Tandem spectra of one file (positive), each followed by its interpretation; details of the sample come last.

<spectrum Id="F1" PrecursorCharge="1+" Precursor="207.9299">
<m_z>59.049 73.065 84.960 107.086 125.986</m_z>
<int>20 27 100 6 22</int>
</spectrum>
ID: Unassigned. RT = 6.6 min

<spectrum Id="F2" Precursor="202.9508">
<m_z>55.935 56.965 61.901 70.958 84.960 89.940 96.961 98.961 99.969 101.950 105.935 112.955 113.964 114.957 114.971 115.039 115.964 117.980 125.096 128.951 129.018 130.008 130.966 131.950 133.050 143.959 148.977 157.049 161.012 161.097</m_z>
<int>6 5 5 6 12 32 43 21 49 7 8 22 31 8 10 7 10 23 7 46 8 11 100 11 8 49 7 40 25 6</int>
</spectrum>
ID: Likely inorganic or metal-containing ion. RT = 6.1 min

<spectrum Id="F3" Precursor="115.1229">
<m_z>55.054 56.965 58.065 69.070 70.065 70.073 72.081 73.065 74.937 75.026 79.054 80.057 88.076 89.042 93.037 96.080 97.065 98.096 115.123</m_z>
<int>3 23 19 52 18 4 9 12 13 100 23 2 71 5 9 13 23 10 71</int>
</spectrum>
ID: Composition C6H15N2+; not identified further. RT = 7.1 min

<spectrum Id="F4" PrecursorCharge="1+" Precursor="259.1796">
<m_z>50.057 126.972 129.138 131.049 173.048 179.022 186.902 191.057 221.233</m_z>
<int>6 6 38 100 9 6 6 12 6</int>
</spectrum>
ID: By mass alone: 129.138 C7H17N2+. Candidate ion formulas, none certain: C16H23N2O+, score 0.29. RT = 6.9 min

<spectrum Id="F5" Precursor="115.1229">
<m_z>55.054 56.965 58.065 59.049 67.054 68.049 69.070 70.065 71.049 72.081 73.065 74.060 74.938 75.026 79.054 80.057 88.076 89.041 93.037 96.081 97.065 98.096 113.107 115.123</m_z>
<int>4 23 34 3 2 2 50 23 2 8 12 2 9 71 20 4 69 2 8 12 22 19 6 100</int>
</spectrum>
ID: Composition C6H15N2+; not identified further. RT = 6.1 min

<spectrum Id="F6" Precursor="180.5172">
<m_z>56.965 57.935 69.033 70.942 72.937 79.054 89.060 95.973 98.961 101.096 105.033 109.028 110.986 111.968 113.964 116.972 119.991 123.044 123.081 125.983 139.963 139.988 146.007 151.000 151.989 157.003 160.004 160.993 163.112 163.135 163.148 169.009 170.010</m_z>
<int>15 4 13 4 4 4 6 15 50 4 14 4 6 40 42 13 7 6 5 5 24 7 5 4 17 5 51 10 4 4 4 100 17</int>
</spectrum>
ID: No confident match or formula. RT = 7.4 min

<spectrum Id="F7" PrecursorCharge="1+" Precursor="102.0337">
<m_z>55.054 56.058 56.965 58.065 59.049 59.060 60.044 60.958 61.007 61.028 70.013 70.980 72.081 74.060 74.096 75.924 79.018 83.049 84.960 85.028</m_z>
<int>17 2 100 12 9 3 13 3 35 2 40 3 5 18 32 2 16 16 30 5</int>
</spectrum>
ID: Unassigned. RT = 6.7 min

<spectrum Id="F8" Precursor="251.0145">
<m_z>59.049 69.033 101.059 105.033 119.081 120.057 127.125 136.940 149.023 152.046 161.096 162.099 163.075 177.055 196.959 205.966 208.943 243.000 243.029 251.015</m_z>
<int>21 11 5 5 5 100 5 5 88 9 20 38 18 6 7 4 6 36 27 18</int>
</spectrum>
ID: By mass alone: 69.033 C4H5O+. RT = 7.4 min

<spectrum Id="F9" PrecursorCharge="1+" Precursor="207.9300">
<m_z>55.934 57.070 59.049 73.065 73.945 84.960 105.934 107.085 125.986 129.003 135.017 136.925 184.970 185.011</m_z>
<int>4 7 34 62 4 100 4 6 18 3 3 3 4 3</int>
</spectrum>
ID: Unassigned. RT = 5.9 min

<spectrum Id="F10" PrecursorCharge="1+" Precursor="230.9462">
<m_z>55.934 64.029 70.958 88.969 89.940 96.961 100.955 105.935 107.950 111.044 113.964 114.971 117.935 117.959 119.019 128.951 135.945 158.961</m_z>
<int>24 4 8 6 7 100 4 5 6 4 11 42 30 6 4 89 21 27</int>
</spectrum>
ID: Likely inorganic or metal-containing ion. RT = 6.3 min

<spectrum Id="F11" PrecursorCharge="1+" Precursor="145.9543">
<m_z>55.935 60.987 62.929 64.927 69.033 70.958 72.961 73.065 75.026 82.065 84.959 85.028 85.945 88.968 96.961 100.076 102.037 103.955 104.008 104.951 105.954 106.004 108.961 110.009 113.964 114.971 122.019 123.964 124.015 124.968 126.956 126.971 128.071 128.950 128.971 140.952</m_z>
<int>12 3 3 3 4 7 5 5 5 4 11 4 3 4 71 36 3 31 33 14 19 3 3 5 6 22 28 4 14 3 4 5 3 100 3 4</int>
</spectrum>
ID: Likely inorganic or metal-containing ion. RT = 7.0 min

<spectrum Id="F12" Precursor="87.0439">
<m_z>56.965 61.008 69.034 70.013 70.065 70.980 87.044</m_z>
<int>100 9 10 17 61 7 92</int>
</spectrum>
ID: Mass differences fit H2O to 69.034. By mass alone: 69.034 C4H5O+. RT = 7.0 min

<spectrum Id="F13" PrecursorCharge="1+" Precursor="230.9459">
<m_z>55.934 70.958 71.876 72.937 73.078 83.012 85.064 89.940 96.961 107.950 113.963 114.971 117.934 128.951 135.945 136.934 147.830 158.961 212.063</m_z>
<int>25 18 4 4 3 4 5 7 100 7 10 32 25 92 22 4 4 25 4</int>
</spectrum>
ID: Likely inorganic or metal-containing ion. RT = 6.8 min

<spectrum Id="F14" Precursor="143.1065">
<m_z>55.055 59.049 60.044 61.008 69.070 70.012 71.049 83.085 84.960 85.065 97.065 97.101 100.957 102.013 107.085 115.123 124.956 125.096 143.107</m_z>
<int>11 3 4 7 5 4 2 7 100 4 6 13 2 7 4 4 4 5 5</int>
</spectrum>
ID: Ion C8H15O2+, likely [M+H]+ of C8H14O2; structure open. Some main peaks are unassigned, so the spectrum may be mixed. RT = 6.9 min

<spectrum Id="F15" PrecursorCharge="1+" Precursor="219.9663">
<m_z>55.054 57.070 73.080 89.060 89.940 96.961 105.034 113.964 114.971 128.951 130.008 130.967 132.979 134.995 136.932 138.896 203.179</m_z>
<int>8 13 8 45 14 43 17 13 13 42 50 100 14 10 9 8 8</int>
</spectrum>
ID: Reads as iron adduct ion (FeC5H8O6+). RT = 6.3 min

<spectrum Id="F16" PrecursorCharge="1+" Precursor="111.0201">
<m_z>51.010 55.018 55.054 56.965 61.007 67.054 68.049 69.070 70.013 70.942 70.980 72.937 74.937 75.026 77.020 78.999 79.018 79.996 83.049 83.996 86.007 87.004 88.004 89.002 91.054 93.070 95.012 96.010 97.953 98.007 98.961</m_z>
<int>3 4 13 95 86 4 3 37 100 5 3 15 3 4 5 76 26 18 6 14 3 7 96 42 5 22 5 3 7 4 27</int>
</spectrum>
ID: Not annotated. RT = 6.0 min

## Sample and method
The study covers: Aspergillaceae sp., Meruliaceae sp.
Acquired on: Q Exactive Plus
Sample metadata: extract: ethanol swab extract; material: surface swab of wetted wood coupon (microbial growth); method: reverse phase LC-MS/MS, Q Exactive Plus
Data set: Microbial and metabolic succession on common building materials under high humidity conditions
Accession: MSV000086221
